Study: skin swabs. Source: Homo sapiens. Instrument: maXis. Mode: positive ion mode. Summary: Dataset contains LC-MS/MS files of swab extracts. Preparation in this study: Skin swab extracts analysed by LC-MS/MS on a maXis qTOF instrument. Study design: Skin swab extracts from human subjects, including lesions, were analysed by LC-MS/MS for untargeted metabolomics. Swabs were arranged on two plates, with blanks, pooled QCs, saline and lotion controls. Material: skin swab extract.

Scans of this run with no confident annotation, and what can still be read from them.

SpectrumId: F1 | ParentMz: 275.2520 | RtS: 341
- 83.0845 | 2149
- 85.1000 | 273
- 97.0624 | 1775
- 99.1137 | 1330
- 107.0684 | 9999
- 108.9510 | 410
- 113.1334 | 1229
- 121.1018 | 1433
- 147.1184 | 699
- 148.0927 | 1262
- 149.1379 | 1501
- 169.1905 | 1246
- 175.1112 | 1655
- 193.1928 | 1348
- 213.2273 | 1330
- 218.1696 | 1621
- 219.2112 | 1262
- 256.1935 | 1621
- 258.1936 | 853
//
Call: Small ions: 149.1379 C5H17N4O+, 121.1018 C9H13+, 113.1334 C8H17+.

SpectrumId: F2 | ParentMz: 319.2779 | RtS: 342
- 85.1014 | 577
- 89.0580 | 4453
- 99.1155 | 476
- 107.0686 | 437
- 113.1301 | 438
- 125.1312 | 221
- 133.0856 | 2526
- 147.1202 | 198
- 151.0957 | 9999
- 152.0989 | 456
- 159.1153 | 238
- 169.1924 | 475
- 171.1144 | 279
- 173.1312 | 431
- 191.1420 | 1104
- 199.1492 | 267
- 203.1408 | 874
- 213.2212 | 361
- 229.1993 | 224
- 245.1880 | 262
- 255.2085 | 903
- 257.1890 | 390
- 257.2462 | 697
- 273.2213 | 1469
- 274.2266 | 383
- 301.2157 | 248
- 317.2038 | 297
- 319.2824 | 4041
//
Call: Small ions: 89.0580 C4H9O2+, 85.1014 C6H13+. Possible markers: 89.0580 (polyethylene glycol unit).

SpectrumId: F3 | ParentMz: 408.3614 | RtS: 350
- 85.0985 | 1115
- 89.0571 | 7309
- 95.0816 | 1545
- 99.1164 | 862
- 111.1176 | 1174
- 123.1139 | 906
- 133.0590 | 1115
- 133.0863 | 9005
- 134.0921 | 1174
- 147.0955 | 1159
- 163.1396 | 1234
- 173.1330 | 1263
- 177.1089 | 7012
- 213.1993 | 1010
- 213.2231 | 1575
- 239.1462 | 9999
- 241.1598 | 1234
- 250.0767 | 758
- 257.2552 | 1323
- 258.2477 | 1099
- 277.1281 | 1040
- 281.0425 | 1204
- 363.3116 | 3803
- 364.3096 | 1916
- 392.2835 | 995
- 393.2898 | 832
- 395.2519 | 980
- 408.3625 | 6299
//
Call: Small ions: 111.1176 C8H15+, 99.1164 C7H15+.

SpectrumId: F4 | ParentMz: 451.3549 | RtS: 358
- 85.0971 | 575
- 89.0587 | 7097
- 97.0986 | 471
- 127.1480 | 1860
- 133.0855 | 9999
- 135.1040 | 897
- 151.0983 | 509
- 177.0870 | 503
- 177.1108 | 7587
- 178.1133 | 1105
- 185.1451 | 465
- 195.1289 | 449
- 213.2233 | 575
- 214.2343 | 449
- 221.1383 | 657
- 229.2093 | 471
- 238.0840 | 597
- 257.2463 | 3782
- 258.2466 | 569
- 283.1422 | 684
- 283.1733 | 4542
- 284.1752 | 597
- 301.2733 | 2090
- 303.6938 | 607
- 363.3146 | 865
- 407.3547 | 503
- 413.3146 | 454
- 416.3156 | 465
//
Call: Small ions: 127.1480 C9H19+, 89.0587 C4H9O2+. Possible markers: 89.0587 (polyethylene glycol unit).

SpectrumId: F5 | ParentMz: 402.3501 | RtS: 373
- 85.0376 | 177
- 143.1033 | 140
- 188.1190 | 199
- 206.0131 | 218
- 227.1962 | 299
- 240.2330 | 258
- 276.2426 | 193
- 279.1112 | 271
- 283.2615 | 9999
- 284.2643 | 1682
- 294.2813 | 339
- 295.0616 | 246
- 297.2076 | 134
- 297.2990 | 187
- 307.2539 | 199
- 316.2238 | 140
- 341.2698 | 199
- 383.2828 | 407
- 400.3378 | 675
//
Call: Formula candidates: C23H49NO2P+ (score 0.08, explains 67%).

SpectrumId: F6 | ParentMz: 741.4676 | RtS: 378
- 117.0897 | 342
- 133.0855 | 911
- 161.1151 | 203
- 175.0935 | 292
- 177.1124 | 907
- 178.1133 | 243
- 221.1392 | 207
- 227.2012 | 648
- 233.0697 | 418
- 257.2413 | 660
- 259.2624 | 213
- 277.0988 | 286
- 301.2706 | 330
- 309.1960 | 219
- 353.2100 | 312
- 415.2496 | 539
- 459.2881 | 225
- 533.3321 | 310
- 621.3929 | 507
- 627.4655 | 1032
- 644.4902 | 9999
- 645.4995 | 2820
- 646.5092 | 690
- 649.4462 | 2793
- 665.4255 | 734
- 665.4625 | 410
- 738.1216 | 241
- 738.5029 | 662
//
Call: Formula candidates: C40H70O10P+ (score 0.23, explains 93%).

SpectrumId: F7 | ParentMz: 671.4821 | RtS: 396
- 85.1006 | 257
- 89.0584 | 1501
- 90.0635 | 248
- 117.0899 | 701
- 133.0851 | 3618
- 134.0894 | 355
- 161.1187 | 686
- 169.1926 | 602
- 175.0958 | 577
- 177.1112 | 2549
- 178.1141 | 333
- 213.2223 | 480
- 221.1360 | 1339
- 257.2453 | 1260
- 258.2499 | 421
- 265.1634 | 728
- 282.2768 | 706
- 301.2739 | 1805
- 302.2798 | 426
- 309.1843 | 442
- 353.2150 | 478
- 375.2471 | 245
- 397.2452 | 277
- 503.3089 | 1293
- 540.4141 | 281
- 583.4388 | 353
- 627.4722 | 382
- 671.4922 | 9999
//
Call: Small ions: 89.0584 C4H9O2+, 85.1006 C6H13+. Possible markers: 89.0584 (polyethylene glycol unit).

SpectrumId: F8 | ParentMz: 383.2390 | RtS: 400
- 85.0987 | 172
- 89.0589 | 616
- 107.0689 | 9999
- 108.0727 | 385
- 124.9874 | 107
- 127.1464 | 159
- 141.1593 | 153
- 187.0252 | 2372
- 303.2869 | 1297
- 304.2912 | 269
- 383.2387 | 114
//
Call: Small ions: 107.0689 C4H11O3+, 89.0589 C4H9O2+. Formula candidates: C21H35O6+ (score 0.08, explains 67%).

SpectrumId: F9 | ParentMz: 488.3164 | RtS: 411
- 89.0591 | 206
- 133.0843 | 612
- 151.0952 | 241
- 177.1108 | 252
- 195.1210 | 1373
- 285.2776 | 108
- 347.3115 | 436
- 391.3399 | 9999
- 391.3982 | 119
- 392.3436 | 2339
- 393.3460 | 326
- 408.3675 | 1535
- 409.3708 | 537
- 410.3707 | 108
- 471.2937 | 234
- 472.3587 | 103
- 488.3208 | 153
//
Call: Formula candidates: C24H46N3O5S+ (score 0.09, explains 77%).

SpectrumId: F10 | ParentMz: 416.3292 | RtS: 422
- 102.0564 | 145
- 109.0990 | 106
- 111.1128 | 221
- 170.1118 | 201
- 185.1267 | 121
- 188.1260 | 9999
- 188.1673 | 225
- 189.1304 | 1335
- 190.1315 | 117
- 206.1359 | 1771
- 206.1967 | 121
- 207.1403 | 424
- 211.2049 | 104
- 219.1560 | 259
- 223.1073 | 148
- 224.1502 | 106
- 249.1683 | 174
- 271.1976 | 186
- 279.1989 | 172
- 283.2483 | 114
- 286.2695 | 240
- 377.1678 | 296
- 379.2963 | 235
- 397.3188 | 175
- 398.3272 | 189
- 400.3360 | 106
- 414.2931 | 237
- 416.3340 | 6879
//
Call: Ion formula probably C21H47NNaO5+. Another ion of the same compound would help confirm this. (p = 0.59).
Assigned peaks: 188.1260: C9H18NO3+; 206.1359: C9H20NO4+; 416.3340: C21H47NNaO5+ (precursor)

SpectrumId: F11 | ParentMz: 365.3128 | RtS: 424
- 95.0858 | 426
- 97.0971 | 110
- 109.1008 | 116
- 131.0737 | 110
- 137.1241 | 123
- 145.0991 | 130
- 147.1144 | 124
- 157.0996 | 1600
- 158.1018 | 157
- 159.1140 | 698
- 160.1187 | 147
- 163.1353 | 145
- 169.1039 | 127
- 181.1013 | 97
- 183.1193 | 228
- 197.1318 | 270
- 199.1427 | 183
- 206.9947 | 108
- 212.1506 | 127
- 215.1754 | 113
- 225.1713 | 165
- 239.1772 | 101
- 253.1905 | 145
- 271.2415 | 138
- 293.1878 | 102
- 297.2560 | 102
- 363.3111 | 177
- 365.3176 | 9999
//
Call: Formula candidates: C22H41N2O2+ (score 0.11, explains 79%).

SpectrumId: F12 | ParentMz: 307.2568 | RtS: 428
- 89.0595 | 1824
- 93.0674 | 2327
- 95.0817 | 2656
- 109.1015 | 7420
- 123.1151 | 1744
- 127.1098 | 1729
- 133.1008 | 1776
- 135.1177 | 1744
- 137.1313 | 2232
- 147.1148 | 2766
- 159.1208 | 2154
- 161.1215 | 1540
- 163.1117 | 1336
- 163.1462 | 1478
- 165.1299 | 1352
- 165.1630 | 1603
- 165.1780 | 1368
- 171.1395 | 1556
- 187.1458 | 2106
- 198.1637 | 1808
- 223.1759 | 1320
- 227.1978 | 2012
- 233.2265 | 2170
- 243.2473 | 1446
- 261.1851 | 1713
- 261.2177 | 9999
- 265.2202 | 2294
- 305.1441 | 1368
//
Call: Small ions: 89.0595 C4H9O2+. Possible markers: 89.0595 (polyethylene glycol unit).

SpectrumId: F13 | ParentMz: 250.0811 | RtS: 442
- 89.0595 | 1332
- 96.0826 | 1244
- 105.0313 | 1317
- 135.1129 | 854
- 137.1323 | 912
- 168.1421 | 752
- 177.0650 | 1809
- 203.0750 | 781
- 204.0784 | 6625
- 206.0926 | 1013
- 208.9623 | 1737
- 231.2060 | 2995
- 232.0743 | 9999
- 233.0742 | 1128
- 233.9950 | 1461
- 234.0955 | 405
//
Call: Mass differences fit CO2 to 206.0926. Small ions: 89.0595 C4H9O2+.

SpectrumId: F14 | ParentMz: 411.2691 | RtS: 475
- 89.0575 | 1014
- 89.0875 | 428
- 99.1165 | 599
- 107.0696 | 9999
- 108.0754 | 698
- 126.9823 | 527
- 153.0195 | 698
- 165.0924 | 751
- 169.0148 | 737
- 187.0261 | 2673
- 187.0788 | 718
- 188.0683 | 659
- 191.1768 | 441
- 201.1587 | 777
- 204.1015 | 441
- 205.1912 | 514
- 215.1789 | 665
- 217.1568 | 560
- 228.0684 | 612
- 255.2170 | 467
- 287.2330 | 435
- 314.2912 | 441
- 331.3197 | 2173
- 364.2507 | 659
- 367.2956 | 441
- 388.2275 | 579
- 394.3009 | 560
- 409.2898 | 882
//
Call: Ion formula probably C18H39N2O8+. Another ion of the same compound would help confirm this. (p = 0.66).
Assigned peaks: 99.1165: C7H15+; 107.0696: C4H11O3+; 153.0195: C7H5O4+; 165.0924: C10H13O2+; 191.1768: C9H23N2O2+; 201.1587: C10H21N2O2+; 204.1015: C12H14NO2+; 205.1912: C10H25N2O2+; 215.1789: C16H23+; 228.0684: C6H14NO8+; 287.2330: C15H31N2O3+

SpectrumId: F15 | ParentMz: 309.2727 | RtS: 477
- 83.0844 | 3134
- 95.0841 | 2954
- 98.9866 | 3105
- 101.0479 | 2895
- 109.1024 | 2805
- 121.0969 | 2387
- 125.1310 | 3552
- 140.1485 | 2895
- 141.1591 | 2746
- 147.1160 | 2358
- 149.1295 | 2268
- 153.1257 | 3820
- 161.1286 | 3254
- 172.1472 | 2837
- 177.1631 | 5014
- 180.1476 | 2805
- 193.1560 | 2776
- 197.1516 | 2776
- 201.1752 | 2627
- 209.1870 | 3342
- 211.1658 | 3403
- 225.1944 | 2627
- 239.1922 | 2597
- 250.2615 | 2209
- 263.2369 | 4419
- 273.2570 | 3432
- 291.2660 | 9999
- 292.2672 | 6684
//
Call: Small ions: 109.1024 C8H13+, 83.0844 C6H11+.

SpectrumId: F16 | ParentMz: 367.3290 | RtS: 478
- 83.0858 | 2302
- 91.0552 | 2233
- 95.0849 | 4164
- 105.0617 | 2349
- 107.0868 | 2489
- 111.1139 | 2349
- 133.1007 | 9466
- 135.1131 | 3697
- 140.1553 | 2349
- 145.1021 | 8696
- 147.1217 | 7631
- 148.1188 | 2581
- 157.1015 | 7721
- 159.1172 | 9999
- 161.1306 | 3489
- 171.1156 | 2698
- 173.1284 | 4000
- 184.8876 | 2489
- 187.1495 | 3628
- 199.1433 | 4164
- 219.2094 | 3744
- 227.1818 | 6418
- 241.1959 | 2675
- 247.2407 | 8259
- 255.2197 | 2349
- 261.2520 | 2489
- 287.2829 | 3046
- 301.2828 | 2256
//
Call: Small ions: 107.0868 C8H11+, 83.0858 C6H11+. Formula candidates: C22H43N2O2+ (score 0.20, explains 80%).

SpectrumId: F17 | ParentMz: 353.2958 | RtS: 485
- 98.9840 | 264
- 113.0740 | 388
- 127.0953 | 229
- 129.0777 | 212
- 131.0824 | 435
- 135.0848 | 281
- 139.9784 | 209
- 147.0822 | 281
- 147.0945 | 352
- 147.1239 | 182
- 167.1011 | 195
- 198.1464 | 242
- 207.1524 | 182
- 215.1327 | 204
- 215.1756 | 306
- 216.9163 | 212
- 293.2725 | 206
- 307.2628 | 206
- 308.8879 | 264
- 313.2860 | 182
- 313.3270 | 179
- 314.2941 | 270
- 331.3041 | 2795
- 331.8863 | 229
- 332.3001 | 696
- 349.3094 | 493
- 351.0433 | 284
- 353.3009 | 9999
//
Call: Small ions: 147.1239 C5H15N4O+.

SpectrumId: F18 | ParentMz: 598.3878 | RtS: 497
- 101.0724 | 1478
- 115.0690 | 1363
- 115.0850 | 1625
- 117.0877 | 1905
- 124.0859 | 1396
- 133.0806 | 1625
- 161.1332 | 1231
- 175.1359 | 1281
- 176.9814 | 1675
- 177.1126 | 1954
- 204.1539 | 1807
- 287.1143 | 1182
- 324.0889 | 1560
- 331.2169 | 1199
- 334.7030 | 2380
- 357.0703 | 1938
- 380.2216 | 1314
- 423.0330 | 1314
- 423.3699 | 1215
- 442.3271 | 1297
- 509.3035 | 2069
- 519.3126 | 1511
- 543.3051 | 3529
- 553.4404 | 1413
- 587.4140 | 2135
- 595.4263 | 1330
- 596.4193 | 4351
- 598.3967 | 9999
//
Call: Small ions: 115.0850 C5H11N2O+, 101.0724 C4H9N2O+.

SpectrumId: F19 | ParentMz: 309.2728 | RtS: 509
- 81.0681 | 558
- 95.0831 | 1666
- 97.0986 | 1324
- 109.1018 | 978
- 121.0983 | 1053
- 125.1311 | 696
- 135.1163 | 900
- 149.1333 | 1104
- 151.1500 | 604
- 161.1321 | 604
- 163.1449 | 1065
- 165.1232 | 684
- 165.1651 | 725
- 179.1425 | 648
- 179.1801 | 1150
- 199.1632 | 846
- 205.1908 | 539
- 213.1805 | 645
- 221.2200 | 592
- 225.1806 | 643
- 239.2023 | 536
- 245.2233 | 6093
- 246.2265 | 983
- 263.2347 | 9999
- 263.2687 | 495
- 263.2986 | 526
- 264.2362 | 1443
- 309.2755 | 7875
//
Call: Small ions: 109.1018 C8H13+.
